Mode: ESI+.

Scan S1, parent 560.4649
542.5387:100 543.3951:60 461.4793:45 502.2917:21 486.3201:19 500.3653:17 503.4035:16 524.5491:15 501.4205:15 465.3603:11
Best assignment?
Tentative composition C35H62NO4+. A better scan would help confirm this. Much of the strong signal is not assigned to this ion. It comes off at 5203 s.

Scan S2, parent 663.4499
495.2640:100[C30H40O4P+] 551.3262:63[C34H48O4P+] 607.3888:15[C38H56O4P+ (C4H8 lost)] 439.2018:15[C26H32O4P+] 427.0620:4 663.4578:2[precursor] 217.0170:2 312.9216:2 469.3253:2
Best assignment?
Likely Tris(2,4-di-tert-butylphenyl)phosphate, CC(C)(C)c1ccc(OP(=O)(Oc2ccc(C(C)(C)C)cc2C(C)(C)C)Oc2ccc(C(C)(C)C)cc2C(C)(C)C)c(C(C)(C)C)c1 (C42H63O4P, [M+H]+). It comes off at 5200 s.
Candidates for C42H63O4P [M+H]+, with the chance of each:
  Tris(2,4-di-tert-butylphenyl)phosphate, CC(C)(C)c1ccc(OP(=O)(Oc2ccc(C(C)(C)C)cc2C(C)(C)C)Oc2ccc(C(C)(C)C)cc2C(C)(C)C)c(C(C)(C)C)c1: 0.80
  tris(3,5-ditert-butylphenyl) phosphate, CC(C)(C)c1cc(OP(=O)(Oc2cc(C(C)(C)C)cc(C(C)(C)C)c2)Oc2cc(C(C)(C)C)cc(C(C)(C)C)c2)cc(C(C)(C)C)c1: 0.04
  other: 0.16

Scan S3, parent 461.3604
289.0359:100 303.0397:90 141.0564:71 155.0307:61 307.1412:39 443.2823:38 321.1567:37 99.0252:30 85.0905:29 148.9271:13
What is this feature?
Tentative composition C29H49O4+. A better scan would help confirm this. Much of the strong signal is not assigned to this ion. It comes off at 5116 s.

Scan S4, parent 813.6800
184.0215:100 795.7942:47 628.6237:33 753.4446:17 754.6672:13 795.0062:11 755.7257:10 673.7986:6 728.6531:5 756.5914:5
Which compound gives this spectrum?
Tentative composition C47H94N2O6P+. A better scan would help confirm this. Much of the strong signal is not assigned to this ion. It comes off at 5257 s.

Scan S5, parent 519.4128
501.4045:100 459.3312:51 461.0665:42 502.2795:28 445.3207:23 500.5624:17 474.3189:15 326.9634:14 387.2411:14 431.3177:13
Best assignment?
Tentative composition C31H55N2O4+. It comes off at 5228 s.

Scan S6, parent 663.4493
495.2635:100[C30H40O4P+] 551.3256:64[C34H48O4P+] 607.3882:16[C38H56O4P+ (C4H8 lost)] 439.2012:15[C26H32O4P+] 427.0616:4 217.0168:3 312.9213:2 663.4535:2[precursor] 469.3268:1
Which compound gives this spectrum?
Likely Tris(2,4-di-tert-butylphenyl)phosphate, CC(C)(C)c1ccc(OP(=O)(Oc2ccc(C(C)(C)C)cc2C(C)(C)C)Oc2ccc(C(C)(C)C)cc2C(C)(C)C)c(C(C)(C)C)c1 (C42H63O4P, [M+H]+). Class: Organic phosphoric acids and derivatives. It comes off at 5138 s.
Candidates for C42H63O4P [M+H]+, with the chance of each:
  Tris(2,4-di-tert-butylphenyl)phosphate, CC(C)(C)c1ccc(OP(=O)(Oc2ccc(C(C)(C)C)cc2C(C)(C)C)Oc2ccc(C(C)(C)C)cc2C(C)(C)C)c(C(C)(C)C)c1: 0.80
  tris(3,5-ditert-butylphenyl) phosphate, CC(C)(C)c1cc(OP(=O)(Oc2cc(C(C)(C)C)cc(C(C)(C)C)c2)Oc2cc(C(C)(C)C)cc(C(C)(C)C)c2)cc(C(C)(C)C)c1: 0.04
  other: 0.16

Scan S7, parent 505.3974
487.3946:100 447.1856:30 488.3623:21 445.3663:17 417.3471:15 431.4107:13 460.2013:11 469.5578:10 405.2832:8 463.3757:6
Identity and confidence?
Tentative composition C30H53N2O4+. Much of the strong signal is not assigned to this ion. It comes off at 5177 s.

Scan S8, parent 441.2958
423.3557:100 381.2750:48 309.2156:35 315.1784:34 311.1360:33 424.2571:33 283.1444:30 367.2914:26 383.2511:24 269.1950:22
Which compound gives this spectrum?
Tentative composition C26H42NaO4+. Another ion of the same compound would help confirm this. Much of the strong signal is not assigned to this ion. It comes off at 5213 s.

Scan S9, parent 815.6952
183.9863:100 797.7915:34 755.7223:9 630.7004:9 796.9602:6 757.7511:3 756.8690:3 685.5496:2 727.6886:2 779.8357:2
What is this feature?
Tentative composition C47H96N2O6P+. It comes off at 5181 s.

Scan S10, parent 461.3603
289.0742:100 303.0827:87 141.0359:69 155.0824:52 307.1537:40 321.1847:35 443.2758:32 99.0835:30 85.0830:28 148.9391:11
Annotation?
The ion is C29H49O4+. A better scan would help confirm this. Much of the strong signal is not assigned to this ion. It comes off at 5240 s.

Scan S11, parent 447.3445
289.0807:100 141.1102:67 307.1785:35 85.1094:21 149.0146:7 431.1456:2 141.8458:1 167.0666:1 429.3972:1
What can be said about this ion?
Tentative composition C28H47O4+. A better scan would help confirm this. Much of the strong signal is not assigned to this ion. It comes off at 5162 s.

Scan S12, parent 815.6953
184.0437:100 797.8253:37 630.6780:7 755.6750:7[C45H92N2O4P+ (C2H4O2 lost)] 184.8369:5 796.8555:5 757.9086:4 757.1740:3 727.8138:2 779.8652:2
Best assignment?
Tentative composition C47H96N2O6P+. It comes off at 5119 s.

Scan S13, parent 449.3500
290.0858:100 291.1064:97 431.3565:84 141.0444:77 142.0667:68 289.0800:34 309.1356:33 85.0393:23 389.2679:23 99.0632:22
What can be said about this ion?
Fragments with one fitting formula: 141.0444 C9H5N2+, 85.0393 C3H5N2O+. Formula: undetermined. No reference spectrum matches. It comes off at 5164 s.

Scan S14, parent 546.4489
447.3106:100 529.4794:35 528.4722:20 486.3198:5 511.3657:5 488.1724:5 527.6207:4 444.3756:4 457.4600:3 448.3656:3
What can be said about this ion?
Tentative composition C34H60NO4+. A better scan would help confirm this. Much of the strong signal is not assigned to this ion. It comes off at 5199 s.

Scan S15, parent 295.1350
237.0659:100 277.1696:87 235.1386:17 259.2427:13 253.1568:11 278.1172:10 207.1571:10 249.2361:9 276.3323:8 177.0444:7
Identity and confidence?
Likely siloxane background ion. A better scan would help confirm this. It comes off at 5107 s.

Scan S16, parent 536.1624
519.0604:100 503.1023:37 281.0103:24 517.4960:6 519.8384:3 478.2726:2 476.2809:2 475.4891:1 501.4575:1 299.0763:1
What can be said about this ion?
Likely siloxane background ion. A better scan would help confirm this. It comes off at 5174 s.

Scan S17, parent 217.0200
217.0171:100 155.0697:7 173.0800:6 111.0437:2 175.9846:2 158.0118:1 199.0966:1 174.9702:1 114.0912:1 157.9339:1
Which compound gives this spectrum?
Formula: undetermined. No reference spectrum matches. It comes off at 5170 s.

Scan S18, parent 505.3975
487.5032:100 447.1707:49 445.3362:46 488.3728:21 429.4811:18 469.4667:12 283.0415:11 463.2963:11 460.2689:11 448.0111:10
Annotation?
Tentative composition C30H53N2O4+. Much of the strong signal is not assigned to this ion. It comes off at 5240 s.

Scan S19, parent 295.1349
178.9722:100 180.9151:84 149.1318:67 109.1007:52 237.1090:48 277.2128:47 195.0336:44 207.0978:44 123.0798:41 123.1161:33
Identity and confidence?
Fragments with one fitting formula: 149.1318 C11H17+, 123.1161 C9H15+, 109.1007 C8H13+. Formula: undetermined. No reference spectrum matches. It comes off at 5230 s.

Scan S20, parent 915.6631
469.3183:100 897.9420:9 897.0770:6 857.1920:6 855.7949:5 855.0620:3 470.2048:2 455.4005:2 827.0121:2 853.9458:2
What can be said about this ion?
Tentative composition C56H92NaO8+. A better scan would help confirm this. It comes off at 5259 s.

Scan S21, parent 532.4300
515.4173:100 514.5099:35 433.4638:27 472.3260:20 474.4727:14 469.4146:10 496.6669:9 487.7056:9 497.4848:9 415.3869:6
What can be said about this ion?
Tentative composition C33H58NO4+. A better scan would help confirm this. Much of the strong signal is not assigned to this ion. It comes off at 5135 s.

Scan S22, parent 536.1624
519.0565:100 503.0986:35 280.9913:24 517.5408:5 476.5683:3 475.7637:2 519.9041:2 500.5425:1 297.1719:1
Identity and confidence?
Likely siloxane background ion. A better scan would help confirm this. It comes off at 5112 s.

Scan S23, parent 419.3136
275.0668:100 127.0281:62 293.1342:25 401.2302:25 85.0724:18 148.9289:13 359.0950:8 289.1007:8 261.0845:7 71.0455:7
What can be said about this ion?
Tentative composition C26H43O4+. A better scan would help confirm this. Much of the strong signal is not assigned to this ion. It comes off at 5101 s.

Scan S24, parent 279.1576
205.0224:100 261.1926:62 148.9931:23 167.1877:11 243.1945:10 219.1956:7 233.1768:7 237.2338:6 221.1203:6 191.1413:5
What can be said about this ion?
The ion is C16H23O4+. A better scan would help confirm this. Much of the strong signal is not assigned to this ion. It comes off at 5143 s.

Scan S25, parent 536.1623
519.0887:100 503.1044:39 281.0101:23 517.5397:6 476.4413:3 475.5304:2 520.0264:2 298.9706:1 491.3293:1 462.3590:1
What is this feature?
Likely siloxane background ion. A better scan would help confirm this. It comes off at 5236 s.

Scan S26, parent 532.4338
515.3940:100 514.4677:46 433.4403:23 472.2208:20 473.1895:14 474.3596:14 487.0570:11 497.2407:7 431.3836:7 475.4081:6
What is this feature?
Tentative composition C33H58NO4+. It comes off at 5198 s.

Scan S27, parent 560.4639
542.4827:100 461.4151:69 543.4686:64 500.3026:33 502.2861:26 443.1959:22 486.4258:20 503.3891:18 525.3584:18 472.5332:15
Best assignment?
Tentative composition C35H62NO4+. A better scan would help confirm this. It comes off at 5140 s.

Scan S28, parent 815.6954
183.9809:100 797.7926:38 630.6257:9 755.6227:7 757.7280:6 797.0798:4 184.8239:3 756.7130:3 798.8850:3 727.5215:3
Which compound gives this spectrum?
Tentative composition C47H96N2O6P+. A better scan would help confirm this. It comes off at 5243 s.

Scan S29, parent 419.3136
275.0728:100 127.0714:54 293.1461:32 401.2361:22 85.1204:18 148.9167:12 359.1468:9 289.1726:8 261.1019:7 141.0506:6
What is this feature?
The ion is C26H43O4+. A better scan would help confirm this. Much of the strong signal is not assigned to this ion. It comes off at 5225 s.

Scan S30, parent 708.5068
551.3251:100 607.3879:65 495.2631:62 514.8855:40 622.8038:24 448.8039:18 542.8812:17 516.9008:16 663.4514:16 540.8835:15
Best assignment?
Mass differences fit C2H7N to 663.4514. Formula candidates: C44H71NO4P+ (43% of fragment height). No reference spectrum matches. It comes off at 5147 s.

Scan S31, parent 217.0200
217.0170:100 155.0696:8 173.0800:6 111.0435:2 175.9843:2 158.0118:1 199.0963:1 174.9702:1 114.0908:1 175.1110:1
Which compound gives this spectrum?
Formula: undetermined. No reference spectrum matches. It comes off at 5108 s.

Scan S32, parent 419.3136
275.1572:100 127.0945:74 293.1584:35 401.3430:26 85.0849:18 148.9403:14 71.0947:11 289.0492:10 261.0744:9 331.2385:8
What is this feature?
Tentative composition C26H43O4+. A better scan would help confirm this. Much of the strong signal is not assigned to this ion. It comes off at 5163 s.

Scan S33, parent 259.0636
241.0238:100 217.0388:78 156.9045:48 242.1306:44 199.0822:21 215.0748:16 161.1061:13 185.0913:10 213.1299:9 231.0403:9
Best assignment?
Mass differences fit CO2 to 215.0748. Formula: undetermined. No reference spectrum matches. It comes off at 5154 s.

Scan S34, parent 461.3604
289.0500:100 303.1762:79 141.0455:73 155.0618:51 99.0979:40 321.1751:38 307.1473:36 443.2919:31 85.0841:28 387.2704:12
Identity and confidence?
The ion is C29H49O4+. A better scan would help confirm this. Much of the strong signal is not assigned to this ion. It comes off at 5178 s.

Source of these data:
Organism or sample type: Mus musculus
Instrument: LTQ Orbitrap Velos
Sample: method: lipidomics LC-MS/MS positive mode, LTQ Orbitrap Velos; time: 1 days; material: lung
Study: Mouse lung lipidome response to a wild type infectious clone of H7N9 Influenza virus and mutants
